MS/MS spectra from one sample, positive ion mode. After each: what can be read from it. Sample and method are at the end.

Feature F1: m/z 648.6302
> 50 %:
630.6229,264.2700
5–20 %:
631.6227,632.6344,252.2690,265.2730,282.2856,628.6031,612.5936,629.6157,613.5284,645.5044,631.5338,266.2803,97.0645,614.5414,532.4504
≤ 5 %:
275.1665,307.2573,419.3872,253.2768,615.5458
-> Composition C42H82NO3+; not identified further. A better scan would help confirm this. tR 863 s.

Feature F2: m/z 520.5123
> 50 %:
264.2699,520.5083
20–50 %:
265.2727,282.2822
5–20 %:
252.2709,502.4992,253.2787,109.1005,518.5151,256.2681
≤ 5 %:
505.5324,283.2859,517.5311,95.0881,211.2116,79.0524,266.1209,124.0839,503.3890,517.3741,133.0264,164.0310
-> Composition C34H66NO2+; not identified further. A better scan would help confirm this. tR 830 s.

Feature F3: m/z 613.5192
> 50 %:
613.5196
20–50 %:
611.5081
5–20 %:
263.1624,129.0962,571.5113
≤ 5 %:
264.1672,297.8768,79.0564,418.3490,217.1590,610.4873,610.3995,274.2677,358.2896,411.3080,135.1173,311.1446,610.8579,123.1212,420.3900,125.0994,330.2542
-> Tentative composition C40H69O4+. A better scan would help confirm this. tR 862 s.

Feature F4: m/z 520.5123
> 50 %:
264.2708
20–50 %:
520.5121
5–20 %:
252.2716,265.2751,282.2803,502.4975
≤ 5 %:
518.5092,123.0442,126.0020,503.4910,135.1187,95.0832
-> Composition C34H66NO2+; not identified further. A better scan would help confirm this. tR 831 s.

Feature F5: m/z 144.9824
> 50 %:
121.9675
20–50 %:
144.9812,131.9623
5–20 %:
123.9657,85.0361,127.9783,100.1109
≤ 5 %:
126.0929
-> Likely inorganic or metal-containing ion. Estimated probability 0.80. tR 843 s.

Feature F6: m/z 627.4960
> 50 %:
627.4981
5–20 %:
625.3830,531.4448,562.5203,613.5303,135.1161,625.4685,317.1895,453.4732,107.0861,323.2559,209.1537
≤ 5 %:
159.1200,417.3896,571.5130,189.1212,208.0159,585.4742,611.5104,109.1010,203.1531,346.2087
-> By mass alone: 135.1161 C10H15+, 109.1010 C8H13+. tR 851 s.

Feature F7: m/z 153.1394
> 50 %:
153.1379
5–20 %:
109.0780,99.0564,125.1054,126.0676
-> Composition C9H17N2+; not identified further. tR 848 s.

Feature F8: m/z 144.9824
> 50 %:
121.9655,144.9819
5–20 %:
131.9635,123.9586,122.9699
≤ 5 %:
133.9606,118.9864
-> Likely inorganic or metal-containing ion. Estimated probability 0.80. tR 842 s.

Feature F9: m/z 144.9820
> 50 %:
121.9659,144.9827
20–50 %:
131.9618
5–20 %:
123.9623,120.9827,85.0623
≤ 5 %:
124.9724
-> Likely inorganic or metal-containing ion. Estimated probability 0.80. tR 844 s.

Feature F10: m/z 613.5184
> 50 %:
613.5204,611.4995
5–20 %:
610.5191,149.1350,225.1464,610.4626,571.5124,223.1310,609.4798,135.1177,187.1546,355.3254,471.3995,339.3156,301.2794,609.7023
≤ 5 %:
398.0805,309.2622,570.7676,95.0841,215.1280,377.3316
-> Tentative composition C40H69O4+. A better scan would help confirm this. tR 854 s.

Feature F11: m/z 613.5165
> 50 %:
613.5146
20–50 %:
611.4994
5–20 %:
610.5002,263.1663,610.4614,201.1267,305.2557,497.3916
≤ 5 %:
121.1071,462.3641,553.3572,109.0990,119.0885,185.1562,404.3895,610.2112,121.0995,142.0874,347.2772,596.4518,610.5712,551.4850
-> Ranked ion formulas (unconfirmed): C35H69N2O6+ (score 0.14, explains 46%). tR 861 s.

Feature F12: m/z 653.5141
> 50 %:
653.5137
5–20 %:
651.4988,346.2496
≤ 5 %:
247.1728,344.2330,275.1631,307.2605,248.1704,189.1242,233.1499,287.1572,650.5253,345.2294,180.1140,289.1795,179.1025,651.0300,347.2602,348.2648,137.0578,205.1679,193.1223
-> Tentative composition C40H70NaO5+. This ion alone may not settle the call. tR 832 s.

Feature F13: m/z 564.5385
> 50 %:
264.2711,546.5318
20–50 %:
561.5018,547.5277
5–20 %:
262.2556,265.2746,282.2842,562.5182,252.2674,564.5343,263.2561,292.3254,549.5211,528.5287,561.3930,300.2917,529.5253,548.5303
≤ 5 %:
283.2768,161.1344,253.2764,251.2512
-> Composition C36H70NO3+; not identified further. A better scan would help confirm this. tR 836 s.

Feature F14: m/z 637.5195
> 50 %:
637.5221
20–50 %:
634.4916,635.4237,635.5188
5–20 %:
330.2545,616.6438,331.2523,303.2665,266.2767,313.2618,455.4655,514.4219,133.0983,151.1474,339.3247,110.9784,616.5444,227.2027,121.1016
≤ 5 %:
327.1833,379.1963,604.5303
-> By mass alone: 151.1474 C11H19+, 121.1016 C9H13+. tR 857 s.

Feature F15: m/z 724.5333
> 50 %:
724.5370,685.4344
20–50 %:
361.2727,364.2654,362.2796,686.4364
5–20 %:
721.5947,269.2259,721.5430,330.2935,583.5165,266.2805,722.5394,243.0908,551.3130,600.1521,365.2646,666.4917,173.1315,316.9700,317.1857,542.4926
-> Tentative composition C41H75NO7P+. A better scan would help confirm this. tR 844 s.

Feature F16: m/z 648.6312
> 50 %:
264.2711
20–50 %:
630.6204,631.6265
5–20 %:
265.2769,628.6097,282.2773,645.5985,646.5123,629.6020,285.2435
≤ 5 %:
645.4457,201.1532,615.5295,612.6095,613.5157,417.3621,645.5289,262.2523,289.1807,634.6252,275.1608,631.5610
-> Composition C42H82NO3+; not identified further. A better scan would help confirm this. tR 862 s.

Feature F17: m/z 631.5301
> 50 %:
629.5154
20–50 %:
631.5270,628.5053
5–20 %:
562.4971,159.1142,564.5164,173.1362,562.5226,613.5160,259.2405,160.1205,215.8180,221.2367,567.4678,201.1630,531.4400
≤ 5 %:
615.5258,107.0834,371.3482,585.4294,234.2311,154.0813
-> Tentative composition C40H71O5+. tR 851 s.

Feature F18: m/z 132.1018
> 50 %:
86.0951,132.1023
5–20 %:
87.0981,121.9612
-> Tentative composition C6H14NO2+. tR 839 s.

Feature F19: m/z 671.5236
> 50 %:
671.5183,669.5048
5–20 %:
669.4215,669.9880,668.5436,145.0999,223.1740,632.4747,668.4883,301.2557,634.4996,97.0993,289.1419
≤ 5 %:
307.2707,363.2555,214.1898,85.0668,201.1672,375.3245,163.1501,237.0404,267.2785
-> Tentative composition C40H72NaO6+. tR 832 s.

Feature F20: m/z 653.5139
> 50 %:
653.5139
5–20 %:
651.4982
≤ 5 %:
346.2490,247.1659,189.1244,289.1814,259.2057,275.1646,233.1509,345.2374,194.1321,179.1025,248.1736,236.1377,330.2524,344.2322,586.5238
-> Tentative composition C40H70NaO5+. This ion alone may not settle the call. tR 834 s.

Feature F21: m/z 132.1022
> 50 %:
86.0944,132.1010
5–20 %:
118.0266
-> Composition C6H14NO2+; not identified further. A better scan would help confirm this. tR 838 s.

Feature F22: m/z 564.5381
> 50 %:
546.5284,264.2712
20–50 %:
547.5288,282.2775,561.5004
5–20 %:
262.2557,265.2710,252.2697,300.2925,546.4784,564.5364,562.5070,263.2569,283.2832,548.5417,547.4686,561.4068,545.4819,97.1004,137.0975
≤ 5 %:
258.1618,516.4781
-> Composition C36H70NO3+; not identified further. tR 838 s.

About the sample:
Species: Mus musculus
Acquired on: maXis
Preparation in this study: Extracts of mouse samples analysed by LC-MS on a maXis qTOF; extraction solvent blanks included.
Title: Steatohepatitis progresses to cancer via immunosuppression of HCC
